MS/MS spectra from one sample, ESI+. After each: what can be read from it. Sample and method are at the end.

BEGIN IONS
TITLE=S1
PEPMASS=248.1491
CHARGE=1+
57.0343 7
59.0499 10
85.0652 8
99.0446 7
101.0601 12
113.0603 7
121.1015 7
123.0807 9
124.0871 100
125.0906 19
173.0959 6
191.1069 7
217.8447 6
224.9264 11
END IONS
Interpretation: Tentative composition C11H22NO5+. The call may need more than this one scan. Retention time: 221 s.

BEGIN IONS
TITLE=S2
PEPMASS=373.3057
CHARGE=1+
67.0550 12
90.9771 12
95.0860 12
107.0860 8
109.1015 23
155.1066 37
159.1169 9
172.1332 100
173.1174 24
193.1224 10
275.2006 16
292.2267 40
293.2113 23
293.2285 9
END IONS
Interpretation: By mass alone: 173.1174 C9H17O3+, 172.1332 C9H18NO2+, 159.1169 C12H15+, 109.1015 C8H13+, 107.0860 C8H11+, 95.0860 C7H11+. Retention time: 223 s.

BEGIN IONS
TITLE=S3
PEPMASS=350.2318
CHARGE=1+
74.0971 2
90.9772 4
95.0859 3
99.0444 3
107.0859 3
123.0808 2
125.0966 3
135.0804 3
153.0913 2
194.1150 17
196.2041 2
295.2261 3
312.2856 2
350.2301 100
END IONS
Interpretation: By mass alone: 153.0913 C9H13O2+, 135.0804 C9H11O+, 125.0966 C8H13O+, 123.0808 C8H11O+, 107.0859 C8H11+, 99.0444 C5H7O2+, 95.0859 C7H11+, 74.0971 C4H12N+. Retention time: 223 s.

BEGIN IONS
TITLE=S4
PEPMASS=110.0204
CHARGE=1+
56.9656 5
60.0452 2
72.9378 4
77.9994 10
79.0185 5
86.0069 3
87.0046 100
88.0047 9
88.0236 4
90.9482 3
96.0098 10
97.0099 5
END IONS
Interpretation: Reads as magnesium adduct ion (MgC2H4N3O+). A better scan would help confirm this. Retention time: 218 s.

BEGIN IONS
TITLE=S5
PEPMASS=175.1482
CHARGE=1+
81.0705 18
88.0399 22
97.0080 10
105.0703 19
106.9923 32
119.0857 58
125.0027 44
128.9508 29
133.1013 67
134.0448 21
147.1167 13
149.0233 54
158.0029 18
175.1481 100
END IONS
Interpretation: Neutral losses: C2H4 to 147.1167, C3H6 to 133.1013, C4H8 to 119.0857. Composition C13H19+; not identified further. A better scan would help confirm this. Retention time: 221 s.

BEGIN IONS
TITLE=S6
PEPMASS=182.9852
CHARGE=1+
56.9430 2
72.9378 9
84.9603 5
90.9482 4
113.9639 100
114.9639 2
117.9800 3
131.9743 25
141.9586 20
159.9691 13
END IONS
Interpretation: Reads as inorganic or metal-containing ion. Retention time: 221 s.

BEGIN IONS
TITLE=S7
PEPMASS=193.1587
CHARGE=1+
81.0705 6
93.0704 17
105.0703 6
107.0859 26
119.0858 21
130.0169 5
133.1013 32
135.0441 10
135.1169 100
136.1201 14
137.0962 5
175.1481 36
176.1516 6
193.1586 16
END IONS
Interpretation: Neutral losses: H2O to 175.1481. C13H21O+; most likely C13H20O as [M+H]+. No structure assigned. Retention time: 220 s.
Ranked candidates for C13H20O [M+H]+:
  Ionone, CC(=O)C=CC1C(C)=CCCC1(C)C, p=10%
  1-(3-methyl-6-prop-1-en-2-ylcyclohex-2-en-1-yl)propan-2-one, C=C(C)C1CCC(C)=CC1CC(C)=O, p=5%
  pseudoionone, CC(=O)C=CC=C(C)CCC=C(C)C, p=4%
  something else, p=81%

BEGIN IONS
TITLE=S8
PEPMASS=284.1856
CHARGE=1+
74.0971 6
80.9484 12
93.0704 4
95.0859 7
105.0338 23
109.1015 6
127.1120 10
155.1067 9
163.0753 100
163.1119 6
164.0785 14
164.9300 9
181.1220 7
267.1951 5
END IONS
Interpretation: C15H26NO4+; most likely C15H22O4 as [M+NH4]+. No structure assigned. Some main peaks are unassigned, so the spectrum may be mixed. Retention time: 224 s.

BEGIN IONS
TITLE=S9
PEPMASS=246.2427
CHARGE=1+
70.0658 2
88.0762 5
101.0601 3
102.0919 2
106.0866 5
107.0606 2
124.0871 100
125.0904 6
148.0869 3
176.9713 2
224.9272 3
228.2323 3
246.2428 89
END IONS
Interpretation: Tentative composition C14H32NO2+. Retention time: 224 s.

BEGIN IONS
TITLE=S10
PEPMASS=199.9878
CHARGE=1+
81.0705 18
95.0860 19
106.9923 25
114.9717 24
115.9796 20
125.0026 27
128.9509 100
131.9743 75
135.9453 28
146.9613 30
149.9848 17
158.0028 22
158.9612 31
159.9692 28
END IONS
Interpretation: Reads as inorganic or metal-containing ion. Retention time: 222 s.

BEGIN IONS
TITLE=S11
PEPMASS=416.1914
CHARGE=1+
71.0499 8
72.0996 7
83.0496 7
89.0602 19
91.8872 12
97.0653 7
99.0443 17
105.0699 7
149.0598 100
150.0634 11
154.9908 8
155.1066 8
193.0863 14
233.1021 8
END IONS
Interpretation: C19H30NO9+; most likely C19H26O9 as [M+NH4]+. No structure assigned. Likely class: Benzene and substituted derivatives. A better scan would help confirm this. Retention time: 226 s.

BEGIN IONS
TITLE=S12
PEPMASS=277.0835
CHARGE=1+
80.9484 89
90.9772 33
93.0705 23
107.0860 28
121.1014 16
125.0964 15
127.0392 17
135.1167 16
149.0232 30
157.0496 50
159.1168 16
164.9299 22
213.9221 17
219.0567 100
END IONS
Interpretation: Tentative composition C13H18KO4+. This ion alone may not settle the call. Some main peaks are unassigned, so the spectrum may be mixed. Retention time: 225 s.

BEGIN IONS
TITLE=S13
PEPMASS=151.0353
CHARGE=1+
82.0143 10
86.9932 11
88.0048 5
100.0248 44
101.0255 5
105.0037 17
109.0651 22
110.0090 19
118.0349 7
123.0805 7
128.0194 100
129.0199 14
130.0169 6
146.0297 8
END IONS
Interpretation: Reads as magnesium adduct ion (MgC5H7N2O2+). Retention time: 223 s.

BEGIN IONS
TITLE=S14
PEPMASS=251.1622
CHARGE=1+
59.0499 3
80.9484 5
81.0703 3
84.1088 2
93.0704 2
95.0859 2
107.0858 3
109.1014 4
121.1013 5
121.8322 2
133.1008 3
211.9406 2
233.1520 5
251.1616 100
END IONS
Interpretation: Neutral losses: H2O to 233.1520. Tentative composition C13H24NaO3+. A better scan would help confirm this. Retention time: 219 s.

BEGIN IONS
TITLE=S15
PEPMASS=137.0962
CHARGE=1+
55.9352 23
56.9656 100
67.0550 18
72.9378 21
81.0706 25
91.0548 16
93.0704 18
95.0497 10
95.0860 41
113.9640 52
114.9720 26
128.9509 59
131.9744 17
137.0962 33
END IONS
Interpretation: Neutral losses: C2H2O to 95.0860, C3H6 to 95.0497, C2H6O to 91.0548. C9H13O+; most likely C9H12O as [M+H]+. No structure assigned. Some main peaks are unassigned, so the spectrum may be mixed. Retention time: 218 s.

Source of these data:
Organism: Homo sapiens
Instrument: Q Exactive
Study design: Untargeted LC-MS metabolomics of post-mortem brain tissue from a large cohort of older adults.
Material: brain tissue
Data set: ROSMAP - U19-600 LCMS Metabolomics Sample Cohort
